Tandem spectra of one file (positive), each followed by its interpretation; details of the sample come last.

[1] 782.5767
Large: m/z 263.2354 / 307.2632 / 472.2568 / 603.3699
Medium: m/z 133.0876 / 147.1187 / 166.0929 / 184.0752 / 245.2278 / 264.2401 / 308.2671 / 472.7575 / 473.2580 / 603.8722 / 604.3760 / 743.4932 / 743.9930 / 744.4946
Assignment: No formula scored well. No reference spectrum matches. Observed at 11.0 min.

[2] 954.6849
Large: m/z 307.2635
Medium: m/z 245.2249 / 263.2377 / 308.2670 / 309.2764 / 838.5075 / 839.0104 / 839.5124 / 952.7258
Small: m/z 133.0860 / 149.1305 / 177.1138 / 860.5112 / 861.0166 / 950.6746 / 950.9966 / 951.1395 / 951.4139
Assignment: No formula scored well. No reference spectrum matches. Observed at 11.6 min.

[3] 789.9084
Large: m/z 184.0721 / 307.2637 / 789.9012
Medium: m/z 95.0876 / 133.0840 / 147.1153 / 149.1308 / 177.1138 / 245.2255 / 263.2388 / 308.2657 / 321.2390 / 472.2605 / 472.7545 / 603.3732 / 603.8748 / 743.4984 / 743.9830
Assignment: No formula scored well. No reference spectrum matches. Observed at 11.3 min.

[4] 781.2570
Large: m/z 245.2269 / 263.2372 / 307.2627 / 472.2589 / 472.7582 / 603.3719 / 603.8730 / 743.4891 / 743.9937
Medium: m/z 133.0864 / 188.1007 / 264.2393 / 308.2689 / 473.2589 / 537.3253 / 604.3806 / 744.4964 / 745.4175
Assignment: No formula scored well. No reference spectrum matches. Observed at 11.3 min.

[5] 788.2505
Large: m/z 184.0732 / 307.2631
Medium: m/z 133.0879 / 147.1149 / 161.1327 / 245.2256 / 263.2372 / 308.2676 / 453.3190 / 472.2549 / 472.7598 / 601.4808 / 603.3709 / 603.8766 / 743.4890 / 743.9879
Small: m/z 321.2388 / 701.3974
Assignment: Low-mass fragments fit 161.1327 C12H17+. No formula scored well. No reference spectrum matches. Observed at 11.4 min.

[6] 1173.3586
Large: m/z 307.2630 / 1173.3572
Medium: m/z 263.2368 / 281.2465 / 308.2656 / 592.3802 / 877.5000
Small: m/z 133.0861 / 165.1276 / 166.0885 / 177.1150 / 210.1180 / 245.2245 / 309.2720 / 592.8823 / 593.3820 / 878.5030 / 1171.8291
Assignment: Low-mass fragments fit 165.1276 C11H17O+. No formula scored well. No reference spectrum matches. Observed at 11.4 min.

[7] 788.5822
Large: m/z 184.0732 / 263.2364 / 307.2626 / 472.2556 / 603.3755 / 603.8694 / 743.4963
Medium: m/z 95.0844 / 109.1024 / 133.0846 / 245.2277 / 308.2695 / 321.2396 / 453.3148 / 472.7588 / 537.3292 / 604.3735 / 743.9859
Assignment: Tentatively the lipid PS O-37:2 (C43H82NO9P, [M+H]+). Observed at 11.6 min.

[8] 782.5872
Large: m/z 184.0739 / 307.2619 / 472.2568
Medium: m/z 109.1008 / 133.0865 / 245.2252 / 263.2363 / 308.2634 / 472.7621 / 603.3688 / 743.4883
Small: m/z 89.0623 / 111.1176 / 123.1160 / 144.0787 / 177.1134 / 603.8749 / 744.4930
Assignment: Low-mass fragments fit 123.1160 C9H15+, 111.1176 C8H15+, 109.1008 C8H13+. No formula scored well. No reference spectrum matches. Observed at 10.5 min.

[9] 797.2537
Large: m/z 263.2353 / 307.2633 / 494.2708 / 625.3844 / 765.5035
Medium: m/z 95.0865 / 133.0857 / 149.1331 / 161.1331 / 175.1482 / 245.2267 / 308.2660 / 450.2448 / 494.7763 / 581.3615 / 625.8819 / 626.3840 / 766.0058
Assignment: Low-mass fragments fit 161.1331 C12H17+, 149.1331 C11H17+. No formula scored well. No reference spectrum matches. Observed at 11.6 min.

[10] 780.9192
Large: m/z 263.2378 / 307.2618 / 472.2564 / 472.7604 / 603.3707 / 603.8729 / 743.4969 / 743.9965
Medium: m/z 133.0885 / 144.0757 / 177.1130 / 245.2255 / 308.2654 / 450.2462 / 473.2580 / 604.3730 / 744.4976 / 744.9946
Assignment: No formula scored well. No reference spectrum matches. Observed at 11.3 min.

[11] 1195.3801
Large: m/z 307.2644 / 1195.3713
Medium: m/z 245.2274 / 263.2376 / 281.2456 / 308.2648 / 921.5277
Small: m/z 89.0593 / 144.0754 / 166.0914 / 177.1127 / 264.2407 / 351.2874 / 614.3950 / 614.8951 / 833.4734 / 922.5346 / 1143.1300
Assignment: Low-mass fragments fit 89.0593 C4H9O2+. No formula scored well. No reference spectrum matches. Observed at 11.6 min.

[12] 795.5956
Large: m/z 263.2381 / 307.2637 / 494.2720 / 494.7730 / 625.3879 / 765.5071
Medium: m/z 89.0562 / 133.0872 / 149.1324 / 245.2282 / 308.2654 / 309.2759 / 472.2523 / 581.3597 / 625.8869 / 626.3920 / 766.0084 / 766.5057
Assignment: Low-mass fragments fit 149.1324 C11H17+. No formula scored well. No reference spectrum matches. Observed at 11.1 min.

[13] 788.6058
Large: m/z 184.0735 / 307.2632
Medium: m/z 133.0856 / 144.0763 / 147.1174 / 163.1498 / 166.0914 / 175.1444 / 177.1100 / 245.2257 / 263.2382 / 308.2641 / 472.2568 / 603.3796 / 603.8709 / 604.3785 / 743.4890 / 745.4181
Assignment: Best ion formula, uncertain: C44H85NO8P+. The selected precursor is its M+2 isotope peak. Estimated probability 0.53. Observed at 11.2 min.

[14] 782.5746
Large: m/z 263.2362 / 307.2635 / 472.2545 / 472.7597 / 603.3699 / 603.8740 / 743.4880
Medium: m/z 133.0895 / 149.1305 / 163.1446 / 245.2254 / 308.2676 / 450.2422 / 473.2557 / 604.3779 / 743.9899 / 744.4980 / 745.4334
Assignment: No formula scored well. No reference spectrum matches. Observed at 11.6 min.

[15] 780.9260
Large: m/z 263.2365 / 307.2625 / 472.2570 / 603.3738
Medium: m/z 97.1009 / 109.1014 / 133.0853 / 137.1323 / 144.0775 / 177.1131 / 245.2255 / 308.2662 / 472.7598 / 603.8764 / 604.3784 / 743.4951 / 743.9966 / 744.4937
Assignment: Low-mass fragments fit 137.1323 C10H17+, 109.1014 C8H13+, 97.1009 C7H13+. No formula scored well. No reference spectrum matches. Observed at 10.8 min.

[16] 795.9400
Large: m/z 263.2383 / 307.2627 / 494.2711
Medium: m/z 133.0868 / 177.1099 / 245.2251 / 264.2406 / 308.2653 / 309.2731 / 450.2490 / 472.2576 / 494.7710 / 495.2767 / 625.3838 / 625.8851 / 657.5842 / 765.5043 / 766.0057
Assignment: No formula scored well. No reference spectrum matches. Observed at 10.9 min.

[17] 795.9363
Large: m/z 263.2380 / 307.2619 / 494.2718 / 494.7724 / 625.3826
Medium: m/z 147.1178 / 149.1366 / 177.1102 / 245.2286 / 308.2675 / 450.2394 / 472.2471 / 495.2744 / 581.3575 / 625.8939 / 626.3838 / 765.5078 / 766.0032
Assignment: No formula scored well. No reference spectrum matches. Observed at 11.3 min.

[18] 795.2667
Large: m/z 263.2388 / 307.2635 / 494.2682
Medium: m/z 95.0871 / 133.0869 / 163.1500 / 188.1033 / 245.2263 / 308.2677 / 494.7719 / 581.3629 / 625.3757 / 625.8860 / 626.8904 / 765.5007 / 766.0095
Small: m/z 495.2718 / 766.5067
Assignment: No formula scored well. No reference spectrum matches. Observed at 11.0 min.

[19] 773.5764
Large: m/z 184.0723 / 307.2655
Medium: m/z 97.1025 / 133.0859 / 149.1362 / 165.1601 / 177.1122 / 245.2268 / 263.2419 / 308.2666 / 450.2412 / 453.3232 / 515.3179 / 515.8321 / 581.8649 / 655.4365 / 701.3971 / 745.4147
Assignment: No formula scored well. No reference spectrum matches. Observed at 11.6 min.

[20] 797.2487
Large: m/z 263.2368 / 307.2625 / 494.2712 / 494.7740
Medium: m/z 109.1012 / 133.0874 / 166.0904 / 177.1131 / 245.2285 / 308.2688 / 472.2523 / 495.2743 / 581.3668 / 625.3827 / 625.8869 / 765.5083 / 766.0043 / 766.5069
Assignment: Low-mass fragments fit 109.1012 C8H13+. No formula scored well. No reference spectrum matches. Observed at 11.0 min.

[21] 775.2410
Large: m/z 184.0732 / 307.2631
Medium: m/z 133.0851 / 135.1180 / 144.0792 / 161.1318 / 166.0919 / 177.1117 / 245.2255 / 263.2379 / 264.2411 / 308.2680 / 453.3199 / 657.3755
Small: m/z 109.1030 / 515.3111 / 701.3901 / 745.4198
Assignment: Low-mass fragments fit 161.1318 C12H17+. No formula scored well. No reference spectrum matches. Observed at 11.3 min.

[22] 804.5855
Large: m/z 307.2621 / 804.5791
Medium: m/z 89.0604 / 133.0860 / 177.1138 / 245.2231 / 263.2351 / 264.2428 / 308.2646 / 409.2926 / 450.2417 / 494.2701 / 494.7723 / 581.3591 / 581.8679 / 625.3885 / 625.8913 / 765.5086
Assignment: Low-mass fragments fit 89.0604 C4H9O2+. No formula scored well. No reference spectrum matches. Observed at 11.3 min.

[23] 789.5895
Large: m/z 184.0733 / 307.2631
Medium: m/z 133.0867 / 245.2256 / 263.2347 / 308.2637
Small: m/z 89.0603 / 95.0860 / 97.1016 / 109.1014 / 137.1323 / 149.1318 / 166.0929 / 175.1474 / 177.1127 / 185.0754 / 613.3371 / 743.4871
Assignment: Low-mass fragments fit 109.1014 C8H13+, 89.0603 C4H9O2+. No formula scored well. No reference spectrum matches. Observed at 10.8 min.

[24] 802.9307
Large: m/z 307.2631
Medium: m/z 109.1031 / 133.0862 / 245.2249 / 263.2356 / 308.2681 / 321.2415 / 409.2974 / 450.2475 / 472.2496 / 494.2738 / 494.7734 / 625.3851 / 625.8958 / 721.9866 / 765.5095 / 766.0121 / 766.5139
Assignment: No formula scored well. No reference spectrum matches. Observed at 11.4 min.

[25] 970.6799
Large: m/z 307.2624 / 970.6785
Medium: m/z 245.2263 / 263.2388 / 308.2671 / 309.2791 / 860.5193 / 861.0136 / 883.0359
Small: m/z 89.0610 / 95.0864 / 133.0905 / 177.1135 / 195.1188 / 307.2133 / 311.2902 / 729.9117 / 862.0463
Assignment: No formula scored well. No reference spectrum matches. Observed at 11.5 min.

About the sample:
Mass spectrometer: maXis
Run type: blank
Method: no injection blank
Data set: GFOP - Food - Plate15 grain
